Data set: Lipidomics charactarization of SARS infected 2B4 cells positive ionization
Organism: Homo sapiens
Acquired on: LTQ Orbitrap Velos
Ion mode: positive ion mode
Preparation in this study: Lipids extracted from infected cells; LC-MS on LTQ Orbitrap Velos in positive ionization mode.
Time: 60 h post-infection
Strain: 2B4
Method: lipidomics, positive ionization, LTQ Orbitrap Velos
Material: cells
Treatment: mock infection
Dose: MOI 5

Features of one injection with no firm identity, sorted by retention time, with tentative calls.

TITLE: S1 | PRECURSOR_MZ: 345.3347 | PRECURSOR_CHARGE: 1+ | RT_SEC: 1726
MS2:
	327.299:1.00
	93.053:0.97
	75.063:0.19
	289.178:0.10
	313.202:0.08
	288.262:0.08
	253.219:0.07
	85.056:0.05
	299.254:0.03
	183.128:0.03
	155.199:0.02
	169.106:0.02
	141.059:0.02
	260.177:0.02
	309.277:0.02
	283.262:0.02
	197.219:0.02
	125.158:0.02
Best ion formula, uncertain: C21H45O3+. A better scan would help confirm this. Much of the strong signal is not assigned to this ion.

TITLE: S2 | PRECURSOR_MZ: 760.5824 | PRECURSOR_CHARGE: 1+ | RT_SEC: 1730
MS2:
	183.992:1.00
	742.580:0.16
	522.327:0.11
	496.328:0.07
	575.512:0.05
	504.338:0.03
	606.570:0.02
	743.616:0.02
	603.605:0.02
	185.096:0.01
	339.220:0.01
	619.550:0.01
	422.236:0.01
Likely formula C42H82NO8P ([M+H]+, ion C42H83NO8P+). Class: Glycerophospholipids. A better scan would help confirm this.
Annotated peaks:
742.580 = C42H81NO7P+ (loss of H2O)

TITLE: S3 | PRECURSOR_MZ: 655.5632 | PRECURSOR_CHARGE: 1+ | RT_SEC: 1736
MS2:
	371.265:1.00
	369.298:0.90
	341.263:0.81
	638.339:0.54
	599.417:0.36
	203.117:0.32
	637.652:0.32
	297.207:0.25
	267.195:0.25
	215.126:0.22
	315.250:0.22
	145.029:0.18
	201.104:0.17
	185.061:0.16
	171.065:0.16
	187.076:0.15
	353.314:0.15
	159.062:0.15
The ion is C43H75O4+. A better scan would help confirm this.

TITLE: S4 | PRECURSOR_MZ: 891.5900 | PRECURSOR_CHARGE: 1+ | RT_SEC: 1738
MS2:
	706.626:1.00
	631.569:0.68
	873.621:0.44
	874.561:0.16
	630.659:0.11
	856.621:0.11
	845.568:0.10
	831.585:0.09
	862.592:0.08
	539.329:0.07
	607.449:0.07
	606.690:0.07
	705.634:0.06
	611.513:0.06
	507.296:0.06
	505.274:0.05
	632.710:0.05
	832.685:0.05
Best ion formula, uncertain: C47H88O13P+.

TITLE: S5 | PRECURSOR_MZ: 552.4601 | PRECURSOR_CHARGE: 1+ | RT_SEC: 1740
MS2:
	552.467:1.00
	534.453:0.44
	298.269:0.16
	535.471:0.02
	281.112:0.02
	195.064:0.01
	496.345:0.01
A weak lead: Cer 33:3;O4, C33H61NO5, [M+H]+. A better scan would help confirm this.
Annotated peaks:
534.453 = C33H60NO4+ (loss of H2O)
552.467 = precursor

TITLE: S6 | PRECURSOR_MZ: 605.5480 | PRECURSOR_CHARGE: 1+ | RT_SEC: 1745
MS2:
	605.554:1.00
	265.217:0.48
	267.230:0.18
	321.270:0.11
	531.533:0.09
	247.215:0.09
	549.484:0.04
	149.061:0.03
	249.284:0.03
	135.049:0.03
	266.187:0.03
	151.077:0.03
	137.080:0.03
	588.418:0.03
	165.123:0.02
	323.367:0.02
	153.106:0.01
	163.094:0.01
Likely formula C39H74O5 ([M+H-H2O]+, ion C39H73O4+). Class: Glycerolipids. A better scan would help confirm this.
Annotated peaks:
137.080 = C5H13O4+
149.061 = C9H9O2+
151.077 = C9H11O2+
265.217 = C17H29O2+
267.230 = C17H31O2+
549.484 = C35H65O4+ (loss of C4H8)
605.554 = precursor

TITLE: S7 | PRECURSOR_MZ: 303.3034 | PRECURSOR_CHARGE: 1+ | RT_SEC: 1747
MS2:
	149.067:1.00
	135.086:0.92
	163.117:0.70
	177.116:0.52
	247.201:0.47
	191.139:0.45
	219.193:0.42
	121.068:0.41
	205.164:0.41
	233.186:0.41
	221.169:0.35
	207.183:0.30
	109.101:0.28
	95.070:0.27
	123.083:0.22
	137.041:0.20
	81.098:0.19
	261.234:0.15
The ion is C22H39+. A better scan would help confirm this. Much of the strong signal is not assigned to this ion.

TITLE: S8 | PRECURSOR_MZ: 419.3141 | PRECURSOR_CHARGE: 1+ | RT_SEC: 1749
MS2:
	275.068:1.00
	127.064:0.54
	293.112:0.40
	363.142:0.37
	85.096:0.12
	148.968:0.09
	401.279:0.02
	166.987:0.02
The ion is C26H43O4+. A better scan would help confirm this. Much of the strong signal is not assigned to this ion.

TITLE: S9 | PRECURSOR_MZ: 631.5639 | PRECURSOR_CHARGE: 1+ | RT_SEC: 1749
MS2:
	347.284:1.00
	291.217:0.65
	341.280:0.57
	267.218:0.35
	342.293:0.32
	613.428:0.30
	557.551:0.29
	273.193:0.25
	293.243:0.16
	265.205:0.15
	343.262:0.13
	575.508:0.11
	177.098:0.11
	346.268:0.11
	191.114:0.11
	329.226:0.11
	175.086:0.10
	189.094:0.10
Best ion formula, uncertain: C41H75O4+. A better scan would help confirm this.

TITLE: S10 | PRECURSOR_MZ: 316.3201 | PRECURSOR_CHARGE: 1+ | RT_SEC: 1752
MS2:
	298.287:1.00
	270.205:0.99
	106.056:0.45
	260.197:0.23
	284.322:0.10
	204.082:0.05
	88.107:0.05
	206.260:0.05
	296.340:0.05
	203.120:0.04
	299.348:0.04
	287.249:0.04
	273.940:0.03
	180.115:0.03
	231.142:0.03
Best ion formula, uncertain: C19H42NO2+. A better scan would help confirm this.

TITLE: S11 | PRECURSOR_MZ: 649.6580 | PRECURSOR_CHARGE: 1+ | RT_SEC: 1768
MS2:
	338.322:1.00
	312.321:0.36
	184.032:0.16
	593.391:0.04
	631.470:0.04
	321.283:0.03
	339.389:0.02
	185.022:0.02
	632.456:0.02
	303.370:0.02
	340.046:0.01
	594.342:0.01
Best ion formula, uncertain: C42H85N2O2+. A better scan would help confirm this. Much of the strong signal is not assigned to this ion.

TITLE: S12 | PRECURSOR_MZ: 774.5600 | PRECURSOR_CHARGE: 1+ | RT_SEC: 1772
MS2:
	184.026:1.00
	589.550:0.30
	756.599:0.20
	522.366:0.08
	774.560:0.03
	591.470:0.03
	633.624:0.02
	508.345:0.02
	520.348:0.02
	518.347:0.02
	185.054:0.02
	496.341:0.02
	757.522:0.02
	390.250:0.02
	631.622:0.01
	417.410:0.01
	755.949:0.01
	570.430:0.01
A weak lead: PS O-36:2, C42H80NO9P, [M+H]+.
Annotated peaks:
184.026 = C7H6NO5+
774.560 = precursor

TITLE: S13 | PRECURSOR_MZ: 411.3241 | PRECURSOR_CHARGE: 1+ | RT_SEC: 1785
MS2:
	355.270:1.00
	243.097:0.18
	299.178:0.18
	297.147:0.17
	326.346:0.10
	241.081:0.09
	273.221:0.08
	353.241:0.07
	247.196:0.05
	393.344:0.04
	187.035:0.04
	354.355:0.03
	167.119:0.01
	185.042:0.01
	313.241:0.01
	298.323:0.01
Best ion formula, uncertain: C28H43O2+. A better scan would help confirm this. Much of the strong signal is not assigned to this ion.

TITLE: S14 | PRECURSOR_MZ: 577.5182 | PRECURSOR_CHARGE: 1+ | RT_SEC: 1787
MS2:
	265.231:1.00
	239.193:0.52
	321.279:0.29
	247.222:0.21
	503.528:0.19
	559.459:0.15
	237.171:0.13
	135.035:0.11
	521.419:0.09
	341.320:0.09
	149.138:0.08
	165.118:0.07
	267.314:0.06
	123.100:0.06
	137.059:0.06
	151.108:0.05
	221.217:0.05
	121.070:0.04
Best ion formula, uncertain: C37H69O4+. A better scan would help confirm this.

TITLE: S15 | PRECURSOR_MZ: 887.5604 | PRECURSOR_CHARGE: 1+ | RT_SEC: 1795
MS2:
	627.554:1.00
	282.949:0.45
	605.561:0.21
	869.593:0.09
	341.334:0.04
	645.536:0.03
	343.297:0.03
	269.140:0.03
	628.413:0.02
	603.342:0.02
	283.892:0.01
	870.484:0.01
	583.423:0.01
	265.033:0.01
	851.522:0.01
Likely formula C45H85O13P ([M+Na]+, ion C45H85NaO13P+). Class: Glycerophospholipids. A better scan would help confirm this.
Annotated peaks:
282.949 = C6H4O11P+
